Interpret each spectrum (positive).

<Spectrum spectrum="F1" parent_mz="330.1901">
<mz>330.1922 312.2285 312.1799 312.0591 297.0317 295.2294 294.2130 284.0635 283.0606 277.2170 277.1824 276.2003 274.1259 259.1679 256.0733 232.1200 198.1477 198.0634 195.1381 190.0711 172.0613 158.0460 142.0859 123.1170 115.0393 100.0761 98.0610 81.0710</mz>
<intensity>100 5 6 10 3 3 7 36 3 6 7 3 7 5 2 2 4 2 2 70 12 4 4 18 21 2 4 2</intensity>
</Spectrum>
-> Neutral losses: HCl to 294.2130. Small ions: 123.1170 C9H15+, 115.0393 C5H7O3+, 98.0610 C5H8NO+. Elutes at 1056 s.

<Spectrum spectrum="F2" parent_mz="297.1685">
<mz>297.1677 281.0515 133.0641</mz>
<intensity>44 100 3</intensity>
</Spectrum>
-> Likely siloxane background ion. Confidence 0.95. Elutes at 1050 s.

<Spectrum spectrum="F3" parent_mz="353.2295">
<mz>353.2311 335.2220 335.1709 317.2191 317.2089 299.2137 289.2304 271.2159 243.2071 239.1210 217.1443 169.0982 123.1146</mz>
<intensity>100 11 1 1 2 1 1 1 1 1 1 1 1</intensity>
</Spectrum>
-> Best ion formula, uncertain: C18H34NaO5+. Confidence 0.63. Elutes at 1091 s.
Annotated peaks: 217.1443: C11H21O4+ loss of C7H13NaO | 335.2220: C18H32NaO4+ loss of H2O | 353.2311: C18H34NaO5+ precursor

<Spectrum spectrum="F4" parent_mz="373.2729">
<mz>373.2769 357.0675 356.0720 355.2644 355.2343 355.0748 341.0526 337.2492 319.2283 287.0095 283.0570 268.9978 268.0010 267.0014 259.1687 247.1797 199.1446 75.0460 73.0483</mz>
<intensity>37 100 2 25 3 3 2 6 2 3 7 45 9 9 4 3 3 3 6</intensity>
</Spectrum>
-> Best ion formula, uncertain: C24H37O3+. Some main peaks are unassigned, so the spectrum may be mixed. Elutes at 1050 s.

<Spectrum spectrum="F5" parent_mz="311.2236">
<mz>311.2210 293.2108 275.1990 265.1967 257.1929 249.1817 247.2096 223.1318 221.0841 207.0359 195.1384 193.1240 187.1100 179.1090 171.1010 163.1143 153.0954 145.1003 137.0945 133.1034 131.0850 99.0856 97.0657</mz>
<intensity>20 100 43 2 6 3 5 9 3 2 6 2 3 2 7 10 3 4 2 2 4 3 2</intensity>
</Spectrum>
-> Ion C18H31O4+, likely [M+H]+ of C18H30O4; structure open. This scan alone may not settle the call. Confidence 0.76. Elutes at 1043 s.
Annotated peaks: 171.1010: C9H15O3+ loss of C9H16O | 195.1384: C12H19O2+ loss of C6H12O2 | 257.1929: C18H25O+ loss of 3 H2O | 293.2108: C18H29O3+ loss of H2O | 311.2210: C18H31O4+ precursor

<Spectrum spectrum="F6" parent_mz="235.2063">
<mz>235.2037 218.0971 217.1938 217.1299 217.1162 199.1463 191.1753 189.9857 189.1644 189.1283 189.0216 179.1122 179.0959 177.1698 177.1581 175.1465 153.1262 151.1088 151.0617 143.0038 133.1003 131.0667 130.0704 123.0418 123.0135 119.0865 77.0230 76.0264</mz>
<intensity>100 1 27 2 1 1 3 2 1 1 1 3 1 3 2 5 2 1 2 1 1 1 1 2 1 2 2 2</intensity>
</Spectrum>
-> Small ions: 119.0865 C9H11+. Elutes at 1086 s.

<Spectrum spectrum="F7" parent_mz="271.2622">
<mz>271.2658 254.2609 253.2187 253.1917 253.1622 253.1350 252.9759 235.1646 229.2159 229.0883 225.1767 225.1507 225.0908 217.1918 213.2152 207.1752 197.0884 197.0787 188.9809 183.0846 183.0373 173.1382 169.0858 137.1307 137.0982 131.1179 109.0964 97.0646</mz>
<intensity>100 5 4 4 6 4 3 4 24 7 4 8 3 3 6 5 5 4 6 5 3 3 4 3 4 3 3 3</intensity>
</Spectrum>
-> Best ion formula, uncertain: C17H35O2+. Elutes at 1082 s.

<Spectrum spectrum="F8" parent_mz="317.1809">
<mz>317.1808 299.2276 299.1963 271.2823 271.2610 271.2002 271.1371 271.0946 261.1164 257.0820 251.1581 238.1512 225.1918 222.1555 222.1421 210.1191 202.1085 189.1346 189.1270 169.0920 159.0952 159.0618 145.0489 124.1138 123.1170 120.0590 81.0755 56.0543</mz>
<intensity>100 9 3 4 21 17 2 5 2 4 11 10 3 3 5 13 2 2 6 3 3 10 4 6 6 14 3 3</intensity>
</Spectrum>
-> Small ions: 124.1138 C8H14N+. Elutes at 1089 s.

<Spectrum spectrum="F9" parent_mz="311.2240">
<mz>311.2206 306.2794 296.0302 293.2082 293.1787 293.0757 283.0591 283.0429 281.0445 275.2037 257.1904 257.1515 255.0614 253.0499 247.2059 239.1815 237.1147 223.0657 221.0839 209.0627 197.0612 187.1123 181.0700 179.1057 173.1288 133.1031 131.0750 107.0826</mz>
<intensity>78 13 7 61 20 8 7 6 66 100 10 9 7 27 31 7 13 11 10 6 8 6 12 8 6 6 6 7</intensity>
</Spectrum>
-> The ion is C18H31O4+. This scan alone may not settle the call. Elutes at 1085 s.

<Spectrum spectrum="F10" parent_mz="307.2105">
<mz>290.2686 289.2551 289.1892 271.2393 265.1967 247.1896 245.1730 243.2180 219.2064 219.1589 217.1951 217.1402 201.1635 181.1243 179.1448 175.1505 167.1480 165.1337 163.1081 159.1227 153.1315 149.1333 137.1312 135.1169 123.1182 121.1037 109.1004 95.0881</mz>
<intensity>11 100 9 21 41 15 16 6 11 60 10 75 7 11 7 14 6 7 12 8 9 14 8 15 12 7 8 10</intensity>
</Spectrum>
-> Neutral losses: C2H4O2 to 247.1896. Small ions: 149.1333 C11H17+, 135.1169 C10H15+, 123.1182 C9H15+. Elutes at 1042 s.

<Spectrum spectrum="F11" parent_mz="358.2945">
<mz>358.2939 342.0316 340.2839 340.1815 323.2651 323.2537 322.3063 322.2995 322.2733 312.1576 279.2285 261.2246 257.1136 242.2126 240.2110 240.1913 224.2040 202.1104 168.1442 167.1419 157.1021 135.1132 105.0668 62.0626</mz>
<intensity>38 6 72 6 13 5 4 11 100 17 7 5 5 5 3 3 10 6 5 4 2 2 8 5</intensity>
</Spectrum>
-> Best ion formula, uncertain: C20H40NO4+. Another ion of the same compound would help confirm this. Confidence 0.76. Elutes at 1050 s.
Annotated peaks: 242.2126: C14H28NO2+ loss of C6H12O2 | 322.2733: C20H36NO2+ loss of 2 H2O | 340.2839: C20H38NO3+ loss of H2O | 358.2939: C20H40NO4+ precursor

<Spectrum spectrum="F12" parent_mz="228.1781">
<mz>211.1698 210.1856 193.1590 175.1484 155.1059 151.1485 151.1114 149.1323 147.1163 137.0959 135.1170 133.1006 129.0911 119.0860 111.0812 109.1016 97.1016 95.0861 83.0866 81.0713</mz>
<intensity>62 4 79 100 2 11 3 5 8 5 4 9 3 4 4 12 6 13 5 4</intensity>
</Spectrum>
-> Small ions: 151.1485 C11H19+, 109.1016 C8H13+, 97.1016 C7H13+, 95.0861 C7H11+, 83.0866 C6H11+. Elutes at 1046 s.

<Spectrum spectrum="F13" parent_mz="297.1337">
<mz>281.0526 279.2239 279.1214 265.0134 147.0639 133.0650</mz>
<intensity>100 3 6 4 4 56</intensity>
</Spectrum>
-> Likely siloxane background ion. Confidence 0.95. Elutes at 1041 s.

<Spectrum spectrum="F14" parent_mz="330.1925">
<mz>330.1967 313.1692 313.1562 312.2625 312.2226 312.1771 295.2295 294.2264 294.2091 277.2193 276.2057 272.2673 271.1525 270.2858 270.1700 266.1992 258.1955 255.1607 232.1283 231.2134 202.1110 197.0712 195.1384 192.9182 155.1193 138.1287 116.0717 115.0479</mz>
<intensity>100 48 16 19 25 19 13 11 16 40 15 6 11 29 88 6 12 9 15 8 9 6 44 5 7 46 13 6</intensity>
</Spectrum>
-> Small ions: 155.1193 C8H15N2O+, 138.1287 C9H16N+, 116.0717 C5H10NO2+. Elutes at 1086 s.

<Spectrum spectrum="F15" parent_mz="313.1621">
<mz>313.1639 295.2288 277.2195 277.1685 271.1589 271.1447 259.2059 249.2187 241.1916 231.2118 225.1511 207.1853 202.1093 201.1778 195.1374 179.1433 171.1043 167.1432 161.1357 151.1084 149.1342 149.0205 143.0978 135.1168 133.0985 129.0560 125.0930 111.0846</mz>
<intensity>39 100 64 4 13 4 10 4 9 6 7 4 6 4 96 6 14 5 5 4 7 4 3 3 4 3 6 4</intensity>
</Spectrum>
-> Best ion formula, uncertain: C14H26NaO6+. The call may need more than this one scan. Some main peaks are unassigned, so the spectrum may be mixed. Elutes at 1082 s.

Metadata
Instrument: TripleTOF 5600
Run type: medium control
Method: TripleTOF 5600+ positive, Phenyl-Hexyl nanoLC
Material: culture medium
Treatment: 5.13 M NaCl
Title: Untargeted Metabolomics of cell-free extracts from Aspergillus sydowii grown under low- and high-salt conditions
